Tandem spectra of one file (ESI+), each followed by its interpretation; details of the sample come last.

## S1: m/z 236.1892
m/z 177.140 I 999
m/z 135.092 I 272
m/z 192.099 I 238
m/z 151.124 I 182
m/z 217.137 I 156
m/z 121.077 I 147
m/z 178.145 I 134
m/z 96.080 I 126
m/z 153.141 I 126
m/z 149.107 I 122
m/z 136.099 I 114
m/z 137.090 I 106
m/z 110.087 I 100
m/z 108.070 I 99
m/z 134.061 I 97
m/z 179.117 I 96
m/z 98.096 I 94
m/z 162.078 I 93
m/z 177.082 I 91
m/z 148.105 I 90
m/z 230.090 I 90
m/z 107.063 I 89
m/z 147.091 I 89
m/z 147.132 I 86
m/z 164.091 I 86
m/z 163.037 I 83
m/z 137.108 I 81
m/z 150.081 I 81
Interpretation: Low-mass fragments fit 151.124 C9H15N2+. tR 4.5 min.

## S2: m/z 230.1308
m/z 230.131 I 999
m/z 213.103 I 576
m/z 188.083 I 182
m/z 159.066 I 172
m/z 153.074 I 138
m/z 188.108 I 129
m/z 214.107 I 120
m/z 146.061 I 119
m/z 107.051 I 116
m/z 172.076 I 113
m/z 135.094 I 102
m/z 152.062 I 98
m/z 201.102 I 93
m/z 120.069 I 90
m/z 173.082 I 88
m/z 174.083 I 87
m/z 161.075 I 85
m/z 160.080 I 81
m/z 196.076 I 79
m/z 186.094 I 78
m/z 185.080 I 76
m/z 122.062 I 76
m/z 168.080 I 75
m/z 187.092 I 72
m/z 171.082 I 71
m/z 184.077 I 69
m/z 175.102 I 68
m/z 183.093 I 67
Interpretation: Neutral losses: NH3 to 213.103, C3H6 to 188.083. tR 4.5 min.

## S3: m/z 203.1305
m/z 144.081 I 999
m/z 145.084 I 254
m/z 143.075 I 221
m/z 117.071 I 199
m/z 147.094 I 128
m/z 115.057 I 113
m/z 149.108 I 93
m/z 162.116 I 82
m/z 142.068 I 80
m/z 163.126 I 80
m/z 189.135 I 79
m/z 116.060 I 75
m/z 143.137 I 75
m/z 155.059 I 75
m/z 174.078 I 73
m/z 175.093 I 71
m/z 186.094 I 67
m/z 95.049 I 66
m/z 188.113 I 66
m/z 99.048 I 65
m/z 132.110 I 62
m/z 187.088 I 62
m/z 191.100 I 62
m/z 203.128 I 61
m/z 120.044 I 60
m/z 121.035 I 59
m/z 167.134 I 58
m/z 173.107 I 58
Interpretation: Low-mass fragments fit 144.081 C10H10N+. tR 4.5 min.

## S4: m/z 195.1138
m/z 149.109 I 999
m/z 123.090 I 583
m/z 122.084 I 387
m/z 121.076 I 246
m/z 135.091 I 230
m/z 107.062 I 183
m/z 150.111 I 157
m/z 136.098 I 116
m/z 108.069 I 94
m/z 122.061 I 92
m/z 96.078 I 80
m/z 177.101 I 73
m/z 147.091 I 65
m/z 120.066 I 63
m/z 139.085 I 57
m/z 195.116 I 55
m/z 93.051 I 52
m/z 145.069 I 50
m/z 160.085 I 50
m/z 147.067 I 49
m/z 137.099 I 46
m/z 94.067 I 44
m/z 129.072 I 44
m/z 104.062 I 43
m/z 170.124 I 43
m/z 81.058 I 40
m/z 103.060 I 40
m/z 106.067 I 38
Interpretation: Composition C10H15N2O2+; not identified further. This scan alone may not settle the call. tR 4.6 min.

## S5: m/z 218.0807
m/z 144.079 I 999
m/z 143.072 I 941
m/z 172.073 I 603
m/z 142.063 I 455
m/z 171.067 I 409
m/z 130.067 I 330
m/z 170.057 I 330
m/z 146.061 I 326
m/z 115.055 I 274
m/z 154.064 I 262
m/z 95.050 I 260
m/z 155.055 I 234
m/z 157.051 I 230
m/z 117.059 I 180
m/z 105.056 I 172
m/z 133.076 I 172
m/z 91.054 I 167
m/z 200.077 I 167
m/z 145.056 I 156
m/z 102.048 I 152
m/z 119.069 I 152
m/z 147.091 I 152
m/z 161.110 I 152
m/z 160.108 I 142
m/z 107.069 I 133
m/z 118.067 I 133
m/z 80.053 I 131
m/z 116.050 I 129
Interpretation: Likely formula C12H11NO3 ([M+H]+, ion C12H12NO3+). tR 4.8 min.

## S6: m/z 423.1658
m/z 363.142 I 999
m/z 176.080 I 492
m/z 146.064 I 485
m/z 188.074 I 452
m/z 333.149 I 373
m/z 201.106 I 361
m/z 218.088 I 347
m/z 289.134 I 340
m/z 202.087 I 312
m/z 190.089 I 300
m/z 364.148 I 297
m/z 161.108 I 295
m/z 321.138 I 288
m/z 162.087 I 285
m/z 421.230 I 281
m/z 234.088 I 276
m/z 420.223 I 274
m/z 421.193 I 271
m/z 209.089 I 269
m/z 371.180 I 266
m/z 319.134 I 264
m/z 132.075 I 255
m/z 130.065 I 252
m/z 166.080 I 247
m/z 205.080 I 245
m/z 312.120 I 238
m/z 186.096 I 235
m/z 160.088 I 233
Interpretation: Neutral losses: C2H4O2 to 363.142. Low-mass fragments fit 130.065 C9H8N+. tR 4.9 min.

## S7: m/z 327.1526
m/z 222.111 I 999 (C12H16NO3+)
m/z 250.106 I 951 (C13H16NO4+ loss of C2H7NO2)
m/z 274.104 I 366
m/z 178.121 I 355 (C11H16NO+)
m/z 292.116 I 323 (C15H18NO5+ loss of H2O + NH3)
m/z 264.121 I 304
m/z 224.124 I 275
m/z 249.123 I 220 (C13H17N2O3+ loss of C2H6O3)
m/z 194.115 I 205
m/z 251.109 I 187
m/z 234.108 I 145
m/z 223.110 I 124
m/z 166.049 I 120 (C8H8NO3+)
m/z 237.121 I 119 (C12H17N2O3+ loss of C3H6O3)
m/z 160.038 I 107 (C9H6NO2+)
m/z 150.053 I 102
m/z 150.126 I 99
m/z 122.058 I 97
m/z 136.037 I 97
m/z 220.134 I 86 (C13H18NO2+)
m/z 136.072 I 86
m/z 293.120 I 83
m/z 135.055 I 81 (C7H7N2O+)
m/z 147.053 I 81
m/z 248.089 I 80
m/z 134.062 I 70
m/z 267.132 I 66 (C13H19N2O4+ loss of C2H4O2)
m/z 162.054 I 64 (C9H8NO2+)
Interpretation: Likely formula C15H22N2O6 ([M+H]+, ion C15H23N2O6+). tR 4.9 min.

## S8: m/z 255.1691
m/z 177.138 I 999 (C11H17N2+ loss of C2H6O3)
m/z 219.148 I 935 (C13H19N2O+ loss of 2 H2O)
m/z 165.137 I 841 (C10H17N2+ loss of C3H6O3)
m/z 148.098 I 729 (C9H12N2+•)
m/z 255.169 I 719 (C13H23N2O3+ (precursor))
m/z 191.153 I 648 (C12H19N2+ loss of CH2O2 + H2O)
m/z 237.159 I 490 (C13H21N2O2+ loss of H2O)
m/z 122.083 I 424 (C7H10N2+•)
m/z 135.090 I 420
m/z 147.090 I 338
m/z 149.106 I 322 (C9H13N2+)
m/z 164.129 I 321 (C7H18NO3+ loss of C6H5N)
m/z 193.132 I 282 (C11H17N2O+ loss of C2H6O2)
m/z 134.082 I 271 (C5H12NO3+)
m/z 121.074 I 262
m/z 213.124 I 261 (C10H17N2O3+ loss of C3H6)
m/z 177.101 I 257 (C10H13N2O+ loss of C3H10O2)
m/z 207.149 I 225 (C12H19N2O+ loss of CH4O2)
m/z 176.092 I 222
m/z 178.140 I 222
m/z 220.152 I 219
m/z 189.137 I 214
m/z 123.089 I 182
m/z 240.150 I 149
m/z 166.145 I 148
m/z 159.093 I 144 (C10H11N2+ loss of C3H12O3)
m/z 190.137 I 142
m/z 163.121 I 136
Interpretation: Likely formula C13H22N2O3 ([M+H]+, ion C13H23N2O3+). tR 5.0 min.

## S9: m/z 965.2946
m/z 177.053 I 999
m/z 317.063 I 991 (C16H13O7+)
m/z 323.113 I 726 (C16H19O7+)
m/z 293.102 I 607 (C15H17O6+)
m/z 147.042 I 510
m/z 324.114 I 343
m/z 185.039 I 205
m/z 193.051 I 187 (C10H9O4+)
m/z 178.056 I 181
m/z 167.033 I 170 (C8H7O4+)
m/z 111.043 I 156
m/z 963.279 I 140
m/z 801.195 I 135
m/z 287.089 I 132
m/z 479.113 I 126 (C29H19O7+)
m/z 772.238 I 123
m/z 715.089 I 120
m/z 145.024 I 115
m/z 213.086 I 112
m/z 261.093 I 112
m/z 301.063 I 112
m/z 181.101 I 111 (C14H13+)
m/z 318.073 I 111 (C16H14O7+•)
m/z 231.120 I 109
m/z 261.101 I 109
m/z 411.115 I 109
m/z 83.050 I 106 (C5H7O+)
m/z 362.083 I 106 (C14H18O11+•)
Interpretation: Likely formula C44H52O24 ([M+H]+, ion C44H53O24+). This scan alone may not settle the call. tR 5.3 min.

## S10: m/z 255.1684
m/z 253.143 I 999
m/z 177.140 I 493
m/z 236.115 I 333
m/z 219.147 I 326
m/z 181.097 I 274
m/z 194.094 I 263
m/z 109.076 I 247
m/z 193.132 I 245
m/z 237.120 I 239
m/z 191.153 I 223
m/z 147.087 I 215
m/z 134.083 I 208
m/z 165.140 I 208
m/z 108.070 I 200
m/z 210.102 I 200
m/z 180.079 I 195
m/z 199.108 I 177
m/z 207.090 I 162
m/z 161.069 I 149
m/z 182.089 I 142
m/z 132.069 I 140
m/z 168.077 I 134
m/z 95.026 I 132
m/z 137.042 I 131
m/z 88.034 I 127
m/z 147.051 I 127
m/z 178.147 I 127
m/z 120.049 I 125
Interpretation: Neutral losses: 2 H2O to 219.147, CH2O2 + H2O to 191.153. tR 5.4 min.

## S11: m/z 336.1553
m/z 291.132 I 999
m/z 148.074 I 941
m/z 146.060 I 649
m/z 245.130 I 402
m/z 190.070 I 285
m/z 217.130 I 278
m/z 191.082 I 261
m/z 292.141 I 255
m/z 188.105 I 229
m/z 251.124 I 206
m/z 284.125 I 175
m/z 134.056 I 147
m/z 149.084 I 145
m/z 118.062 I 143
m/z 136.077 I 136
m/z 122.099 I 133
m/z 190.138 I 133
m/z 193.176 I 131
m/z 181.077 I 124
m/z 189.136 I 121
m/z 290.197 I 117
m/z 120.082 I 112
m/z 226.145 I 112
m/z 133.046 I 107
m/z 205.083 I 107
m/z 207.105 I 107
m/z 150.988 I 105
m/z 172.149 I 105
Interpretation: Ranked ion formulas (unconfirmed): C16H22N3O5+, score 0.39. Neutral losses: CH3NO to 291.132. Low-mass fragments fit 120.082 C8H10N+. tR 5.4 min.

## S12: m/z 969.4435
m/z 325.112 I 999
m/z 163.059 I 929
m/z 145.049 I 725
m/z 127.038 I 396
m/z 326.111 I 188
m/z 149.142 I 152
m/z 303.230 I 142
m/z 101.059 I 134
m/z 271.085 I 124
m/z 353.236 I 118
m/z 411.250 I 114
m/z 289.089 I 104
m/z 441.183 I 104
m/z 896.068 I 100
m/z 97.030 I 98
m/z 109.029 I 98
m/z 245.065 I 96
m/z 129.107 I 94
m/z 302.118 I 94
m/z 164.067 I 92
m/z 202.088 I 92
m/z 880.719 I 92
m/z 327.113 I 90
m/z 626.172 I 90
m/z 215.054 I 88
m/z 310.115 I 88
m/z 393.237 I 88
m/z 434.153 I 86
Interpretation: Low-mass fragments fit 109.029 C6H5O2+, 97.030 C5H5O2+. tR 6.6 min.

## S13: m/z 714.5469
m/z 262.252 I 999 (C18H32N+)
m/z 534.495 I 341
m/z 516.477 I 304 (C34H62NO2+)
m/z 233.221 I 249
m/z 272.258 I 192 (C16H34NO2+)
m/z 263.258 I 191
m/z 250.253 I 157 (C17H32N+)
m/z 280.260 I 131
m/z 93.069 I 128 (C7H9+)
m/z 517.479 I 112
m/z 712.494 I 108
m/z 247.248 I 103
m/z 107.082 I 102
m/z 137.140 I 95
m/z 518.481 I 93
m/z 245.232 I 90
m/z 261.039 I 90
m/z 504.467 I 90
m/z 696.579 I 90
m/z 281.267 I 89
m/z 535.494 I 83
m/z 135.122 I 82
m/z 193.207 I 82
m/z 85.027 I 80 (C4H5O2+)
m/z 696.541 I 79 (C40H74NO8+ loss of H2O)
m/z 711.425 I 71
m/z 121.104 I 67
m/z 262.996 I 66
Interpretation: Likely the lipid HexCer 34:2;O3 (C40H75NO9, [M+H]+). tR 12.5 min.

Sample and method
Organism: Solanum tuberosum
Mass spectrometer: maXis Impact
Run details: treatment: Chips; material: potato tuber; strain: All Blue; flesh color: Purple; method: C18 reversed-phase, positive polarity, maXis Impact
Study: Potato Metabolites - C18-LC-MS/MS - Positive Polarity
